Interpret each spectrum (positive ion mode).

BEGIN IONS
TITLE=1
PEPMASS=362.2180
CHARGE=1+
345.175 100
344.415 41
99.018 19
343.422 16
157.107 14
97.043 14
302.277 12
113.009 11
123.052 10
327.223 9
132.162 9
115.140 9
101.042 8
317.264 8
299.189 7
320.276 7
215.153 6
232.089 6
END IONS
Ion formula C17H32NO7+; adduct and structure open. A better scan would help confirm this. RT = 423 s

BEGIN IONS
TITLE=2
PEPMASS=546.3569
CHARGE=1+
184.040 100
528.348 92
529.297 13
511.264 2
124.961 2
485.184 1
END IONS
A weak lead: LPC 20:3, C28H52NO7P, [M+H]+. A better scan would help confirm this. RT = 424 s.
Peak assignments: 184.040 = C11H6NO2+; 528.348 = C28H51NO6P+ loss of H2O

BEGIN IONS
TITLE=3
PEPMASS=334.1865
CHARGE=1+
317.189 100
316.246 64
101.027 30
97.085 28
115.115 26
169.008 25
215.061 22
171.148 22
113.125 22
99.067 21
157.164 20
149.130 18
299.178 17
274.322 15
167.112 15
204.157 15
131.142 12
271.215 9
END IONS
Best ion formula, uncertain: C15H28NO7+. A better scan would help confirm this. RT = 427 s

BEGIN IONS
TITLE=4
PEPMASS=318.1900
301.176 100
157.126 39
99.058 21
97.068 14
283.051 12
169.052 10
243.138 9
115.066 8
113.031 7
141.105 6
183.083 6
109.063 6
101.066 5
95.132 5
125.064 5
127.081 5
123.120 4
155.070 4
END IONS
Ion formula C15H28NO6+; adduct and structure open. A better scan would help confirm this. Some main peaks are unassigned, so the spectrum may be mixed. RT = 428 s

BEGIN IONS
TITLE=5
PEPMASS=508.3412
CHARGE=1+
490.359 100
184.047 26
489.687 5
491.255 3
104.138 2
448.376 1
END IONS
Best ion formula, uncertain: C25H51NO7P+. Some main peaks are unassigned, so the spectrum may be mixed. RT = 431 s

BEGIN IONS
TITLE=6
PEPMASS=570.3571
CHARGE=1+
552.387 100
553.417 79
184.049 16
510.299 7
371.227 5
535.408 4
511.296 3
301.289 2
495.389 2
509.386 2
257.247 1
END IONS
Ion formula C30H53NO7P+; adduct and structure open. A better scan would help confirm this. Some main peaks are unassigned, so the spectrum may be mixed. RT = 441 s

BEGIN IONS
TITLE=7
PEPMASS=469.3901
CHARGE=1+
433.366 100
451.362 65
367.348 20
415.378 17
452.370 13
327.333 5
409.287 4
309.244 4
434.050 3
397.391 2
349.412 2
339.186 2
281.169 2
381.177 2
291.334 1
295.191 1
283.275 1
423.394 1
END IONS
Best ion formula, uncertain: C28H53O5+. A better scan would help confirm this. RT = 447 s

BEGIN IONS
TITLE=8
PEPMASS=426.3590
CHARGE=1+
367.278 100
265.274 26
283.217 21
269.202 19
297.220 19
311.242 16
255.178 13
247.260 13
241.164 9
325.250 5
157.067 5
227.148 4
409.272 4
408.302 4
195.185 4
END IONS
Ion formula C25H48NO4+; adduct and structure open. A better scan would help confirm this. RT = 449 s

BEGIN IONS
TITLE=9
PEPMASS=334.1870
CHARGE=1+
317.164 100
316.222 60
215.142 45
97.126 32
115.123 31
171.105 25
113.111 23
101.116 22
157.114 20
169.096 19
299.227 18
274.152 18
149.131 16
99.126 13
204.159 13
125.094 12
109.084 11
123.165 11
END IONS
Ion formula C15H28NO7+; adduct and structure open. A better scan would help confirm this. RT = 449 s

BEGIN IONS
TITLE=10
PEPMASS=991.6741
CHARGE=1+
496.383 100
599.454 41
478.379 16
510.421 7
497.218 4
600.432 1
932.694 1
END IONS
Ion formula C48H101N2O14P2+; adduct and structure open. A better scan would help confirm this. RT = 452 s.
Peak assignments: 510.421 = C27H62NO3P2+; 599.454 = C34H63O8+

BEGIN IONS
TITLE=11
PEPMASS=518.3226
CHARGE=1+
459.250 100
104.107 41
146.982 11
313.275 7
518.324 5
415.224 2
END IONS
Likely the lipid LPC 16:0 (C24H50NO7P, [M+Na]+). RT = 452 s.
Peak assignments: 104.107 = C5H14NO+; 146.982 = C2H5NaO4P+; 313.275 = C19H37O3+; 459.250 = C21H41NaO7P+ loss of C3H9N; 518.324 = precursor

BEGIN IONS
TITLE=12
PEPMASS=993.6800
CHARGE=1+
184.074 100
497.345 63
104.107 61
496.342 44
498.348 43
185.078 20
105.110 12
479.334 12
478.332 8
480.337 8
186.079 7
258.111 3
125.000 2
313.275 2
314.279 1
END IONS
Best ion formula, uncertain: C48H101N2O14P2+. What was isolated is the M+2 isotope of that ion. RT = 454 s

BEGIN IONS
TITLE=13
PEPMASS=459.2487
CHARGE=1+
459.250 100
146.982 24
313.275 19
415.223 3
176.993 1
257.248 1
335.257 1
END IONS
Tentatively C=COP(=O)(O)OCC(O)COC(=O)CCCCCCCCCCCCCCC or a related isomer (C21H41O7P, [M+Na]+). Likely class: Glycerophospholipids. RT = 455 s.
Possible structures for C21H41O7P [M+Na]+ (probability): C=COP(=O)(O)OCC(O)COC(=O)CCCCCCCCCCCCCCC (25%); CCCCCCCCCCCCCCCC(=O)OCC(O)COP1(=O)OCCO1 (in silico) (10%); none of these (65%)
Peak assignments: 146.982 = C2H5NaO4P+; 313.275 = C19H37O3+; 415.223 = C19H37NaO6P+ loss of C2H4O; 459.250 = precursor

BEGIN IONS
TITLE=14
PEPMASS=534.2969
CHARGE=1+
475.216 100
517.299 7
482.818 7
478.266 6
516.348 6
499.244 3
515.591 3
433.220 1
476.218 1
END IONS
Ion formula C24H50KNO7P+; adduct and structure open. A better scan would help confirm this. Some main peaks are unassigned, so the spectrum may be mixed. RT = 459 s

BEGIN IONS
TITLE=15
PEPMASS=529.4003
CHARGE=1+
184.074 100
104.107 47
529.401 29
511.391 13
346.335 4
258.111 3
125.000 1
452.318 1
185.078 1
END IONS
Losses from the precursor: H2O to 511.391. Small ions: 104.107 C5H14NO+. Commonly read as 104.107 (choline), though other structures fit. Candidate ion formulas, none certain: C25H58N2O7P+ 0.13. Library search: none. RT = 461 s

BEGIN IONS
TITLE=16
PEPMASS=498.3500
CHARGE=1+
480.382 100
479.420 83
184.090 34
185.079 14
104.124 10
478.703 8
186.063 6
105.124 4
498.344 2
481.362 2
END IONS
Best ion formula, uncertain: C24H51NO7P+. What was isolated is the M+2 isotope of that ion. RT = 462 s

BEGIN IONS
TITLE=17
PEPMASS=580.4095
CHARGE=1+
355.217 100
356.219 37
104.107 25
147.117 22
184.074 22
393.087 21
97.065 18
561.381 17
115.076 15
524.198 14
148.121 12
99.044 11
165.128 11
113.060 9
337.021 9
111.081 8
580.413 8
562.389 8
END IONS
Best ion formula, uncertain: C28H59N3O7P+. A better scan would help confirm this. RT = 471 s.
Peak assignments: 97.065 = C6H9O+; 99.044 = C5H7O2+; 104.107 = C5H14NO+; 111.081 = C7H11O+; 113.060 = C6H9O2+; 115.076 = C6H11O2+; 147.117 = C11H15+; 165.128 = C11H17O+; 184.074 = C5H15NO4P+; 580.413 = precursor

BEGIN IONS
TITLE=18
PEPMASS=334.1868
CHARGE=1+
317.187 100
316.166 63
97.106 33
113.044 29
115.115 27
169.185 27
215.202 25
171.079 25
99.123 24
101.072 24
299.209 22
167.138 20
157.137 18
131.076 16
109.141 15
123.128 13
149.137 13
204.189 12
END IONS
Ion formula C15H28NO7+; adduct and structure open. A better scan would help confirm this. RT = 473 s

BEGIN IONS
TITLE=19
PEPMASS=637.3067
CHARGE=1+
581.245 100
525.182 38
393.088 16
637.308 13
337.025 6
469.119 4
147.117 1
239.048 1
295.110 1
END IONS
Best ion formula, uncertain: C33H51O8P2+. This ion alone may not settle the call. RT = 474 s.
Peak assignments: 337.025 = C11H15O8P2+; 393.088 = C15H23O8P2+; 469.119 = C21H27O8P2+; 525.182 = C25H35O8P2+; 581.245 = C29H43O8P2+ loss of C4H8; 637.308 = precursor

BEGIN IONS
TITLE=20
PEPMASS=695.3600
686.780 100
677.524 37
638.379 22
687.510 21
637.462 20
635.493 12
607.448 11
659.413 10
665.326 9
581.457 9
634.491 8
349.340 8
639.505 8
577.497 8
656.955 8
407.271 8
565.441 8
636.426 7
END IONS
Best ion formula, uncertain: C35H57N2O8P2+. This ion alone may not settle the call. Some main peaks are unassigned, so the spectrum may be mixed. RT = 475 s

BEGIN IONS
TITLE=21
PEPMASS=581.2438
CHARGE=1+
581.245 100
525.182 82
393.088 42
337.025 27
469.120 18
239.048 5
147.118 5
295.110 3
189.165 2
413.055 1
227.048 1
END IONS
Losses from the precursor: C4H8 to 525.182. Small ions: 147.118 C11H15+. Candidate ion formulas, none certain: C29H43O8P2+ 0.19. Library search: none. RT = 481 s

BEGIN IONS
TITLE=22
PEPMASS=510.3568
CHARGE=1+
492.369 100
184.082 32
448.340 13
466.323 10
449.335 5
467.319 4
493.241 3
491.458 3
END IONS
Best ion formula, uncertain: C25H53NO7P+. A better scan would help confirm this. Some main peaks are unassigned, so the spectrum may be mixed. RT = 482 s

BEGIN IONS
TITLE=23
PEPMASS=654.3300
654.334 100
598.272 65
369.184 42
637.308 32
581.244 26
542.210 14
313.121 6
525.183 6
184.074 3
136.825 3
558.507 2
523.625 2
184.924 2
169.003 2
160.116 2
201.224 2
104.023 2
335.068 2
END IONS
Best ion formula, uncertain: C33H54NO8P2+. A better scan would help confirm this. RT = 485 s.
Peak assignments: 184.074 = C5H15NO4P+; 313.121 = C15H22O5P+; 369.184 = C19H30O5P+; 525.183 = C25H35O8P2+; 542.210 = C25H38NO8P2+; 581.244 = C29H43O8P2+ loss of C4H11N; 598.272 = C29H46NO8P2+ loss of C4H8; 637.308 = C33H51O8P2+ loss of NH3; 654.334 = precursor

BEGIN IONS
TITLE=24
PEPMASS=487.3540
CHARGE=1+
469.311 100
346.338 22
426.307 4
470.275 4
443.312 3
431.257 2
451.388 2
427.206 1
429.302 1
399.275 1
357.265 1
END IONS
Best ion formula, uncertain: C29H47N2O4+. A better scan would help confirm this. Some main peaks are unassigned, so the spectrum may be mixed. RT = 488 s

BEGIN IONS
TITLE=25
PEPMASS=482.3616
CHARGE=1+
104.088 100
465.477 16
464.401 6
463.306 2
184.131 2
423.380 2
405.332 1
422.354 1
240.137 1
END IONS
Ion formula C24H53NO6P+; adduct and structure open. A better scan would help confirm this. Some main peaks are unassigned, so the spectrum may be mixed. RT = 494 s

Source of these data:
MS platform: LTQ Velos ETD
Method: LC-MS/MS lipidomics, positive mode
Run type: pooled QC
Study: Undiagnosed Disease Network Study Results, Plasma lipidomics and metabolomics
